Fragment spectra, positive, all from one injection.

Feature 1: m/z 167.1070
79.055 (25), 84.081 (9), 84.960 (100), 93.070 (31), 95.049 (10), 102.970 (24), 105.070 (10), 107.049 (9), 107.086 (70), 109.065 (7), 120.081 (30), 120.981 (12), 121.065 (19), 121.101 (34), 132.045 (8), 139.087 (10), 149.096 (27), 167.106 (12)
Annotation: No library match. No confident formula. Neutral losses: H2O to 149.096, CH2O2 to 121.101, C2H6O to 121.065, C2H4O2 to 107.086. Fragments with one fitting formula: 149.096 C10H13O+, 139.087 C7H11N2O+, 121.101 C9H13+, 121.065 C8H9O+, 120.081 C8H10N+, 109.065 C7H9O+, 107.086 C8H11+, 107.049 C7H7O+, 105.070 C8H9+, 95.049 C6H7O+, 93.070 C7H9+, 79.055 C6H7+. Possible markers: 120.081 (phenylalanine immonium). Retention 61 s.

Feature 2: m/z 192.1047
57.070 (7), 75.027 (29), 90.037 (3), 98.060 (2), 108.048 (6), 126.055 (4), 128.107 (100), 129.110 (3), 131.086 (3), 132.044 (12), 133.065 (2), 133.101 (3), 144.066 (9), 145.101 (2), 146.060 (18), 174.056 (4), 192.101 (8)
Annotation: C8H18NO2S+; most likely C8H17NO2S as [M+H]+. No structure assigned. Retention 61 s.
Fragment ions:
128.107 C7H14NO+ loss of CH4OS
108.048 C3H10NOS+ loss of C5H8O
75.027 C3H7S+
57.070 C4H9+

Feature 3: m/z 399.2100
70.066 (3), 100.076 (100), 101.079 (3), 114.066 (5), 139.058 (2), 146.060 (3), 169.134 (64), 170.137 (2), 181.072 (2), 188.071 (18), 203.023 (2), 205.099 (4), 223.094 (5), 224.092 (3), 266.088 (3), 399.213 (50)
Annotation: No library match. Tentative formulas, best first: C15H27N8O5+, score 0.10. Fragments with one fitting formula: 169.134 C9H17N2O+, 100.076 C5H10NO+. Retention 62 s.

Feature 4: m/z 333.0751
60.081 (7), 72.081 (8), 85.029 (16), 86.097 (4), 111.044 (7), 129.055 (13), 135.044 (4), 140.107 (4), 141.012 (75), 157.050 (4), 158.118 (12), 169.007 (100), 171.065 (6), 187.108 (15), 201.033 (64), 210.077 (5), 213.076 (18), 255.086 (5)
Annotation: [M+H]+ of C12H16N2O7S, probably COC(=O)Cc1cn(C2OC(CO)C(O)C2O)c(=S)[nH]c1=O. Likely class: Pyrimidine nucleosides. Retention 62 s.
Fragment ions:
255.086 C12H15O6+ loss of H2N2OS
213.076 C10H13O5+
210.077 C10H12NO4+
201.033 C7H9N2O3S+ (*n1cc(CC(=O)OC)c(=O)[nH]c1=S)
187.108 C8H15N2O3+
171.065 C8H11O4+
169.007 C6H5N2O2S+
157.050 C7H9O4+
141.012 C5H5N2OS+
129.055 C6H9O3+
111.044 C6H7O2+
85.029 C4H5O2+
72.081 C4H10N+
60.081 C3H10N+
Possible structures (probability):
COC(=O)Cc1cn(C2OC(CO)C(O)C2O)c(=S)[nH]c1=O as [M+H]+ 0.73
COC(=O)CSc1[nH]c(=O)cc[n+]1C1OC(CO)C(O)C1O as [M+H]+ 0.04
none of these 0.23

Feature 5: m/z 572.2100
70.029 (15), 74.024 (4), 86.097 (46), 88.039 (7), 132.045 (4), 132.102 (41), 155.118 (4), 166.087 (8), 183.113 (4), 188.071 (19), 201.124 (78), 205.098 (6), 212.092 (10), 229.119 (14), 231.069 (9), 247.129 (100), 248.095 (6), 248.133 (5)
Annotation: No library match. Tentative formulas, best first: C25H38N3O8S2+, score 0.09. Fragments with one fitting formula: 132.102 C6H14NO2+, 88.039 C3H6NO2+, 86.097 C5H12N+, 70.029 C3H4NO+. Possible markers: 86.097 (leucine or isoleucine immonium). Retention 62 s.

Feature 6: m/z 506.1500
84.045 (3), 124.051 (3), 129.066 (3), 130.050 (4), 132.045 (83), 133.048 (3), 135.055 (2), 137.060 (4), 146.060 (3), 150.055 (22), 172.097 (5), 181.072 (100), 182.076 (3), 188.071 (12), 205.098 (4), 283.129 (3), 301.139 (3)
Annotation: Tentative composition C21H24N5O10+. Retention 62 s.
Fragment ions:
188.071 C11H10NO2+
181.072 C7H9N4O2+
172.097 C8H14NO3+
150.055 C8H8NO2+
132.045 C8H6NO+
Possible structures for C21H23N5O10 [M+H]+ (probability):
Cn1c(=O)c2c(ncn2CNc2ccccc2C(=O)OC2OC(C(=O)O)C(O)C(O)C2O)n(C)c1=O (in silico) 0.16
none of these 0.84

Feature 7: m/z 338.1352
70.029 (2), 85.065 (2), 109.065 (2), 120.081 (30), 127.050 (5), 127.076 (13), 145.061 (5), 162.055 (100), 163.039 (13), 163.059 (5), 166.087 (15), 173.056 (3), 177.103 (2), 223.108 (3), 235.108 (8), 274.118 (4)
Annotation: Tentatively Asp-Gly-Phe, NC(CC(=O)O)C(=O)NCC(=O)NC(Cc1ccccc1)C(=O)O or a related isomer (C15H19N3O6, [M+H]+). Retention 64 s.
Fragment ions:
274.118 C14H16N3O3+ loss of CH2O2 + H2O
235.108 C12H15N2O3+
166.087 C9H12NO2+
163.039 C9H7O3+
162.055 C9H8NO2+
145.061 C5H9N2O3+
127.076 C7H11O2+
127.050 C5H7N2O2+
120.081 C8H10N+
Possible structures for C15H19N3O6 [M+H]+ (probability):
Asp-Gly-Phe, NC(CC(=O)O)C(=O)NCC(=O)NC(Cc1ccccc1)C(=O)O 0.14
Gly-Asp-Phe, NCC(=O)NC(CC(=O)O)C(=O)NC(Cc1ccccc1)C(=O)O 0.03
none of these 0.83

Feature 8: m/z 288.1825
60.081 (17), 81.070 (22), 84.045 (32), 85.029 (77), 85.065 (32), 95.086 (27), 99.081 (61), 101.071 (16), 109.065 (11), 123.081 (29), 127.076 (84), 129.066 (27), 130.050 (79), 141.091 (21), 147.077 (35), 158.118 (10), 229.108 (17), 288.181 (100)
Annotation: Tentatively the lipid CAR 7:1;O (C14H25NO5, [M+H]+). Retention 65 s.
Fragment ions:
288.181 C14H26NO5+ precursor
229.108 C11H17O5+ loss of C3H9N
158.118 C8H16NO2+
141.091 C8H13O2+
130.050 C5H8NO3+
127.076 C7H11O2+
123.081 C8H11O+
109.065 C7H9O+
99.081 C6H11O+
95.086 C7H11+
85.065 C5H9O+
85.029 C4H5O2+
84.045 C4H6NO+
81.070 C6H9+
60.081 C3H10N+

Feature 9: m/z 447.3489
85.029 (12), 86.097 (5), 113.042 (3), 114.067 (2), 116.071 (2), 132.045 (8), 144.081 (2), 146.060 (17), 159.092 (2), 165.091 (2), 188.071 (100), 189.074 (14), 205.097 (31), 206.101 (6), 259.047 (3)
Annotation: Tentative composition C28H47O4+. This scan alone may not settle the call. Much of the strong signal is not assigned to this ion. Retention 65 s.

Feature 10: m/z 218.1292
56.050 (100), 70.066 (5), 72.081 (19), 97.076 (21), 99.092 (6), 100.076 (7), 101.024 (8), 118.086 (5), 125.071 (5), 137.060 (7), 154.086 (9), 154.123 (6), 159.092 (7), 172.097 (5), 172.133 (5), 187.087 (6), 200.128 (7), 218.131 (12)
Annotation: [M+H]+ of C12H15N3O, probably Noramidopyrine, CNc1c(C)n(C)n(-c2ccccc2)c1=O. Retention 68 s.
Fragment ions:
218.131 C12H16N3O+ precursor
187.087 C11H11N2O+ loss of CH5N
159.092 C10H11N2+ loss of C2H5NO
125.071 C6H9N2O+ loss of C6H7N
100.076 C5H10NO+
99.092 C5H11N2+
97.076 C5H9N2+
72.081 C4H10N+
70.066 C4H8N+
56.050 C3H6N+
Possible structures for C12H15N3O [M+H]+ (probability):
Noramidopyrine, CNc1c(C)n(C)n(-c2ccccc2)c1=O 0.79
none of these 0.21

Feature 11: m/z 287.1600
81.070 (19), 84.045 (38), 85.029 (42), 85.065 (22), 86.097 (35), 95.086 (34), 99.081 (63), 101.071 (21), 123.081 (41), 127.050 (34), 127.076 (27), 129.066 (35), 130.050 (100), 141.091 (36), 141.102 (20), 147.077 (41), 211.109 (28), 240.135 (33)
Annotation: C13H23N2O5+; most likely C13H22N2O5 as [M+H]+. No structure assigned. Likely class: Carboxylic acids and derivatives. Retention 69 s.
Fragment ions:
211.109 C10H15N2O3+ loss of C3H8O2
147.077 C5H11N2O3+
141.102 C7H13N2O+
141.091 C8H13O2+
130.050 C5H8NO3+
129.066 C5H9N2O2+
127.076 C7H11O2+
127.050 C5H7N2O2+
123.081 C8H11O+
101.071 C4H9N2O+
99.081 C6H11O+
95.086 C7H11+
86.097 C5H12N+
85.065 C5H9O+
85.029 C4H5O2+
84.045 C4H6NO+
81.070 C6H9+

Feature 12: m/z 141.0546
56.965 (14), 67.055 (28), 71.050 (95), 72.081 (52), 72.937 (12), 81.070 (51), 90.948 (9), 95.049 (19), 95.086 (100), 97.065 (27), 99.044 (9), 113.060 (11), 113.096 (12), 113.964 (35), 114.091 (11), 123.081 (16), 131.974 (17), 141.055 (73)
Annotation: C7H9O3+; most likely C7H8O3 as [M+H]+. No structure assigned. Retention 69 s.

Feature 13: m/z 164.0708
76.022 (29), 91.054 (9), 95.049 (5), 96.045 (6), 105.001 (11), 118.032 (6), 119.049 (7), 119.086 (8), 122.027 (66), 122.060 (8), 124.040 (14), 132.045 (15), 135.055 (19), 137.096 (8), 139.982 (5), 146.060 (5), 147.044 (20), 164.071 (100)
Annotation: Composition C9H10NO2+; not identified further. Retention 71 s.

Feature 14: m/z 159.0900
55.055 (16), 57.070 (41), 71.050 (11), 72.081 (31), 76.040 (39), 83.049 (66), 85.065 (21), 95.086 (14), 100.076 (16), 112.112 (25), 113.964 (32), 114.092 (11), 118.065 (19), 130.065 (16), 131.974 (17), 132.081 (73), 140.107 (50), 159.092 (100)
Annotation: C10H11N2+; most likely C10H10N2 as [M+H]+. No structure assigned. Retention 71 s.

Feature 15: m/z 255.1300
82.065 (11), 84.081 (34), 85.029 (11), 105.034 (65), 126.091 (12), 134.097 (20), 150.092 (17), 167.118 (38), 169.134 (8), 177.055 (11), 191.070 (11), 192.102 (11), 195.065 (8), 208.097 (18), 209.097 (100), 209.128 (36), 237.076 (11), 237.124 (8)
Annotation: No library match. No confident formula. Fragments with one fitting formula: 126.091 C7H12NO+, 85.029 C4H5O2+, 84.081 C5H10N+, 82.065 C5H8N+. Possible markers: 84.081 (lysine or pipecolate immonium). Retention 72 s.

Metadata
Organism or sample type: Homo sapiens
MS platform: Q Exactive
Study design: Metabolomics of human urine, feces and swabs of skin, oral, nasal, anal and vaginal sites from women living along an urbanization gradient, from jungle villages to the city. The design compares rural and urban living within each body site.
Sample: clinical group: healthy; extract: methanol; method: C18 positive ESI, Q Exactive; material: urine
Title: Amerindians UrbanizationGradient
Keywords: feces, urine, skin, urban
Accession: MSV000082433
